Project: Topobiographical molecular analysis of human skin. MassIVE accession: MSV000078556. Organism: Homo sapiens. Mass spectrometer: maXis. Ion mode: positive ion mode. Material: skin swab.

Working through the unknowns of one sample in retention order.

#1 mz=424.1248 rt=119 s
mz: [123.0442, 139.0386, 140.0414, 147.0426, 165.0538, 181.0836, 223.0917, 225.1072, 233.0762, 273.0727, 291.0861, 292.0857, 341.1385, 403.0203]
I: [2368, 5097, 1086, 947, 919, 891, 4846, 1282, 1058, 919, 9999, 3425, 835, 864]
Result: Best ion formula, uncertain: C19H22NO10+.
Annotated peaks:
- 123.0442: C7H7O2+
- 139.0386: C7H7O3+
- 147.0426: C9H7O2+
- 165.0538: C9H9O3+
- 181.0836: C10H13O3+
- 273.0727: C15H13O5+ (C4H9NO5 lost)
- 291.0861: C15H15O6+ (C4H7NO4 lost)

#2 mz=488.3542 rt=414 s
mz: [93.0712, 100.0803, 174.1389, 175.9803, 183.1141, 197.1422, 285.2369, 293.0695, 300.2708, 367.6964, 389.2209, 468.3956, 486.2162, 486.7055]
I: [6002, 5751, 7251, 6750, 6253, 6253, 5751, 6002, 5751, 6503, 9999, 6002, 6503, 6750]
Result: Best ion formula, uncertain: C24H51NNaO7+. This ion alone may not settle the call.

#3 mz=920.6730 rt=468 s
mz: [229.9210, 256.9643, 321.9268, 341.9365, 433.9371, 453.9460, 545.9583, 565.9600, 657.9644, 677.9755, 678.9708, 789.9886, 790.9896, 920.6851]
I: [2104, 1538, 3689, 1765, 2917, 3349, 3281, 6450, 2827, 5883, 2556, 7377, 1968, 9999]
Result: Best ion formula, uncertain: C46H96NO16+. What was isolated is the M+2 isotope of that ion.

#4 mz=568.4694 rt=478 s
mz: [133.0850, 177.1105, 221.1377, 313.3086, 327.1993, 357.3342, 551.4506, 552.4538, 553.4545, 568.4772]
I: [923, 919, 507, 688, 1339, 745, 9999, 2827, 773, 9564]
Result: Tentatively CCCCCCCCCCCCCCCCOCCOCCOCCOCCOCCOCCOCCO or a related isomer (C30H62O8, [M+NH4]+). Class: Organooxygen compounds.
Chance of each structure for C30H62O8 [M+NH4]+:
- CCCCCCCCCCCCCCCCOCCOCCOCCOCCOCCOCCOCCO (52%)
- CCCCCCCCC(CCCCCC)COCCOCCOCCOCCOCCOCCOCCO (4%)
- none of these (44%)
Annotated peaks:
- 327.1993: C14H31O8+
- 551.4506: C30H63O8+ (NH3 lost)
- 568.4772: C30H66NO8+ (precursor)

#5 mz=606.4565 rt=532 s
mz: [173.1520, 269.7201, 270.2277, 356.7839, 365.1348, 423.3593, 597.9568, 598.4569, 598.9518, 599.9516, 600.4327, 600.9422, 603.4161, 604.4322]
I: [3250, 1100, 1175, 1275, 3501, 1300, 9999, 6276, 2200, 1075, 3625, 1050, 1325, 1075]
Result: Best ion formula, uncertain: C32H64NO9+. This ion alone may not settle the call.
